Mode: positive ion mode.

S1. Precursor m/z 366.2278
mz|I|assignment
81.0337|276|C5H5O+
81.0701|223|C6H9+
93.0700|189|C7H9+
95.0856|172|C7H11+
101.0599|172|C5H9O2+
116.0709|168|
137.0601|1000|C8H9O2+
154.0863|236|C8H12NO2+
168.1021|265|C9H14NO2+
180.1022|254|C10H14NO2+
224.1285|189|C12H18NO3+
267.2067|243|
301.1801|190|C19H25O3+ (loss of CH7NO2)
331.1902|223|C20H27O4+ (loss of H2O + NH3)
348.1784|412|
349.2013|351|C20H29O5+ (loss of NH3)
350.0665|271|
366.2269|465|C20H32NO5+ precursor
Annotation?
Best ion formula, uncertain: C20H32NO5+. Confidence 0.85. Retention 3.1 min.

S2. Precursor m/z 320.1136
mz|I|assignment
81.0337|193|C5H5O+
81.0701|69|C6H9+
111.0556|217|
116.0707|75|C5H10NO2+
120.0812|72|C8H10N+
126.0916|110|C7H12NO+
137.0602|241|C8H9O2+
179.1182|182|
180.1019|73|C10H14NO2+
196.0974|239|C10H14NO3+
207.1132|274|
211.0758|270|C14H11O2+
239.0704|1000|C15H11O3+ (loss of CH7NO3)
240.0739|188|
302.1024|104|C16H16NO5+ (loss of H2O)
302.1378|75|
303.0858|75|C16H15O6+ (loss of NH3)
303.1727|75|
What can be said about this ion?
Best ion formula, uncertain: C16H18NO6+. Confidence 0.65. Retention 3.1 min.

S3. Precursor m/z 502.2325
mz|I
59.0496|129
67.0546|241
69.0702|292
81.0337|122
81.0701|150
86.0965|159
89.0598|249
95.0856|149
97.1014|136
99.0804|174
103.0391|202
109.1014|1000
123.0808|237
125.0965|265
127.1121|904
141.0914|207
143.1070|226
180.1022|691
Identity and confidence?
Small ions: 143.1070 C8H15O2+, 141.0914 C8H13O2+, 127.1121 C8H15O+, 125.0965 C8H13O+, 123.0808 C8H11O+, 109.1014 C8H13+, 103.0391 C4H7O3+, 99.0804 C6H11O+, 97.1014 C7H13+, 95.0856 C7H11+, 89.0598 C4H9O2+, 86.0965 C5H12N+, 81.0701 C6H9+, 81.0337 C5H5O+, 69.0702 C5H9+, 67.0546 C5H7+, 59.0496 C3H7O+. Possible markers: 89.0598 (polyethylene glycol unit), 86.0965 (leucine or isoleucine immonium). Formula candidates: C20H40NO11S+, score 0.14. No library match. Retention 3.2 min.

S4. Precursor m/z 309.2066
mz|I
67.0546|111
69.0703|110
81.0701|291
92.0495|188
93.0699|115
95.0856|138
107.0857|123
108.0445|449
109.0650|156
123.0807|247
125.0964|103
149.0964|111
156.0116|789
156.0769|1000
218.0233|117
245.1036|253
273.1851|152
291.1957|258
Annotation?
Composition C18H29O4+; not identified further. Retention 3.3 min.

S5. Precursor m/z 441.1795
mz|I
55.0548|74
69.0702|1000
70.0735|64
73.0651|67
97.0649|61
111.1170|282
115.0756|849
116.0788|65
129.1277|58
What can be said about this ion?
Small ions: 129.1277 C8H17O+, 115.0756 C6H11O2+, 111.1170 C8H15+, 97.0649 C6H9O+, 73.0651 C4H9O+, 69.0702 C5H9+, 55.0548 C4H7+. Formula: undetermined. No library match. Retention 3.3 min.

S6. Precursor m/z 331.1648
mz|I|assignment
69.0703|90|C5H9+
81.0700|69|C6H9+
93.0700|72|C7H9+
95.0856|73|C7H11+
97.0649|237|C6H9O+
98.0965|196|C6H12N+
121.1015|98|C9H13+
159.0680|160|C10H9NO+•
174.0554|64|C10H8NO2+
178.1230|730|C11H16NO+
179.1261|79|
188.0710|282|C11H10NO2+
240.1022|68|C15H14NO2+ (loss of C3H9NO2)
258.1126|81|C15H16NO3+ (loss of C3H7NO)
277.2166|182|
313.1550|354|C18H21N2O3+ (loss of H2O)
314.1583|79|
331.1656|1000|C18H23N2O4+ precursor
Best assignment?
Best ion formula, uncertain: C18H23N2O4+. The call may need more than this one scan. Confidence 0.57. Retention 3.4 min.

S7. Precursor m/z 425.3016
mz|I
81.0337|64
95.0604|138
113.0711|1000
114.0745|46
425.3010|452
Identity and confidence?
Formula candidates: C23H41N2O5+, score 0.65. If right, neutral C23H40N2O5, [M+H]+. Under C23H41N2O5+: assigned ions: 113.0711 C5H9N2O+, 95.0604 C5H7N2+, 81.0337 C5H5O+. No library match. Retention 3.4 min.

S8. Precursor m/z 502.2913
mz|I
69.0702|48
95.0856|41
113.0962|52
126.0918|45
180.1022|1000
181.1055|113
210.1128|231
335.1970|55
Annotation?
Formula candidates: C27H40N3O6+, score 0.51. If right, neutral C27H39N3O6, [M+H]+. Under C27H40N3O6+: fragment formulas: 335.1970 C18H27N2O4+, 210.1128 C11H16NO3+, 180.1022 C10H14NO2+, 126.0918 C7H12NO+, 113.0962 C7H13O+, 95.0856 C7H11+, 69.0702 C5H9+. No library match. Retention 3.4 min.

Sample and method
Species: Homo sapiens
Instrument: Q Exactive
Preparation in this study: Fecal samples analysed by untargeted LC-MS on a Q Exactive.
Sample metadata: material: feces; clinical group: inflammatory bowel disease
Dataset: IBD Stool Samples Metabolomics
